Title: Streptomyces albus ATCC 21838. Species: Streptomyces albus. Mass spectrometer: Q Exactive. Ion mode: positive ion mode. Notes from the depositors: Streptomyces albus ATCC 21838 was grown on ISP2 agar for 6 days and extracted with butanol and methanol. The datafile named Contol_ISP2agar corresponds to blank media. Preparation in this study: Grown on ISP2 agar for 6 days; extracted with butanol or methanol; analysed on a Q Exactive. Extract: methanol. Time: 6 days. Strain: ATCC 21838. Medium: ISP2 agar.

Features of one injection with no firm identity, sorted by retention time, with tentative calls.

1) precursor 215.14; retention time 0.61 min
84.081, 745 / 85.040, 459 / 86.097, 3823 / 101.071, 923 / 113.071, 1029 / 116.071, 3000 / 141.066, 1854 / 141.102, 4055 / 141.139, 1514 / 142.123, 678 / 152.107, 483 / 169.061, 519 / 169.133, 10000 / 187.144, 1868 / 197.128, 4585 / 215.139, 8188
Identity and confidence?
By mass alone: 141.139 C8H17N2+, 141.066 C6H9N2O2+, 116.071 C5H10NO2+, 113.071 C5H9N2O+, 101.071 C4H9N2O+, 86.097 C5H12N+, 84.081 C5H10N+. Possible markers: 86.097 (leucine or isoleucine immonium).

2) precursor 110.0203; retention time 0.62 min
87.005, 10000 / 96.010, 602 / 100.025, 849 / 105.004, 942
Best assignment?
Probably not a sample metabolite as such: magnesium adduct ion, MgC2H4N3O+.

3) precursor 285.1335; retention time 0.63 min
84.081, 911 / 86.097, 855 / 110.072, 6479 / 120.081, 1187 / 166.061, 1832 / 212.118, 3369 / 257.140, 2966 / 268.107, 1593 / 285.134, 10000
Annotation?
By mass alone: 120.081 C8H10N+, 86.097 C5H12N+, 84.081 C5H10N+. Possible markers: 120.081 (phenylalanine immonium).

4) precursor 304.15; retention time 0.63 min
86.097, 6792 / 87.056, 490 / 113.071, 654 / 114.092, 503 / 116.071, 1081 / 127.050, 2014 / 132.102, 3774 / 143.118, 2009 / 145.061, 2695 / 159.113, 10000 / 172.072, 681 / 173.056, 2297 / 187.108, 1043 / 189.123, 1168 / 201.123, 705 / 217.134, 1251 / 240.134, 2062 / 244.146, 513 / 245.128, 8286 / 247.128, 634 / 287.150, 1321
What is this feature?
By mass alone: 173.056 C6H9N2O4+, 172.072 C6H10N3O3+, 145.061 C5H9N2O3+, 127.050 C5H7N2O2+, 116.071 C5H10NO2+, 114.092 C6H12NO+, 113.071 C5H9N2O+, 86.097 C5H12N+. Possible markers: 86.097 (leucine or isoleucine immonium).

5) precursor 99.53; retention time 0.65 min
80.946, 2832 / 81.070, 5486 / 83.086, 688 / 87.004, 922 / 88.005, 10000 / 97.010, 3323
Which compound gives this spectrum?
No annotation.

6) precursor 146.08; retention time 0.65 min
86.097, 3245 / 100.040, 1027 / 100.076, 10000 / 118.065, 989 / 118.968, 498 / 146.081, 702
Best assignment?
By mass alone: 100.076 C5H10NO+, 100.040 C4H6NO2+, 86.097 C5H12N+. Possible markers: 86.097 (leucine or isoleucine immonium).

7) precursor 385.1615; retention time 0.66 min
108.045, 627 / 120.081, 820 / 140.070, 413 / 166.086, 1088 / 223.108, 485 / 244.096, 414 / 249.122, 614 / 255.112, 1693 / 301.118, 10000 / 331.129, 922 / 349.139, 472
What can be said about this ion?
By mass alone: 120.081 C8H10N+, 108.045 C6H6NO+.

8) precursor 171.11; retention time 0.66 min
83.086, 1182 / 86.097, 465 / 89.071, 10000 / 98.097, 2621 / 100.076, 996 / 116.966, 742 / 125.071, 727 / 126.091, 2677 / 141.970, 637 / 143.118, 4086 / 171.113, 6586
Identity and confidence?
By mass alone: 125.071 C6H9N2O+, 89.071 C3H9N2O+.

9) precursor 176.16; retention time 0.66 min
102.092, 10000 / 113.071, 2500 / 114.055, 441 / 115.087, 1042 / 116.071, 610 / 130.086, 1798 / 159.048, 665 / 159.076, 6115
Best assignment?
Unassigned.

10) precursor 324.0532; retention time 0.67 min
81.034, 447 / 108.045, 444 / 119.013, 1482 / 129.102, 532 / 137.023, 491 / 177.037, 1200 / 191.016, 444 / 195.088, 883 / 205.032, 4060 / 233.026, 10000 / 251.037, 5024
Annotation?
No annotation.

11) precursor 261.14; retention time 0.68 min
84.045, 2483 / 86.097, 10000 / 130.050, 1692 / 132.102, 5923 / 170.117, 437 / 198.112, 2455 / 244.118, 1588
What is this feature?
By mass alone: 86.097 C5H12N+, 84.045 C4H6NO+. Possible markers: 86.097 (leucine or isoleucine immonium), 84.045 (glutamate or glutamine fragment).

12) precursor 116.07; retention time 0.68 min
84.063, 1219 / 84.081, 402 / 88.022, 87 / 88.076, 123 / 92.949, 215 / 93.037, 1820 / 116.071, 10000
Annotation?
By mass alone: 88.076 C4H10NO+, 84.081 C5H10N+. Possible markers: 84.081 (lysine or pipecolate immonium).

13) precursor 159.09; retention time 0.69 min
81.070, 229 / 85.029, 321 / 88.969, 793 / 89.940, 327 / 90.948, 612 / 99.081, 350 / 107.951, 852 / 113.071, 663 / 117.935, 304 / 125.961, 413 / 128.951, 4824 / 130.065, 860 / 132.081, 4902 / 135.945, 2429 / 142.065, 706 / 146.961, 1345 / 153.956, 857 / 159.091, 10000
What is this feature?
By mass alone: 142.065 C10H8N+, 132.081 C9H10N+, 130.065 C9H8N+, 99.081 C6H11O+, 85.029 C4H5O2+. Possible markers: 130.065 (indole methylene).

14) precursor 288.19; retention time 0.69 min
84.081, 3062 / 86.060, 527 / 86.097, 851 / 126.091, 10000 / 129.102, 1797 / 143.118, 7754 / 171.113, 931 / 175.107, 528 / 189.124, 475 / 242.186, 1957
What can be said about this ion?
By mass alone: 86.097 C5H12N+, 86.060 C4H8NO+, 84.081 C5H10N+. Possible markers: 84.081 (lysine or pipecolate immonium).

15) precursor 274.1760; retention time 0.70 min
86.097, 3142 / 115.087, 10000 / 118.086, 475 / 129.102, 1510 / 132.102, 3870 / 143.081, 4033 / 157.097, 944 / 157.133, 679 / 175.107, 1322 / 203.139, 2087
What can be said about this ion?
By mass alone: 143.081 C6H11N2O2+, 115.087 C5H11N2O+, 86.097 C5H12N+. Possible markers: 86.097 (leucine or isoleucine immonium).
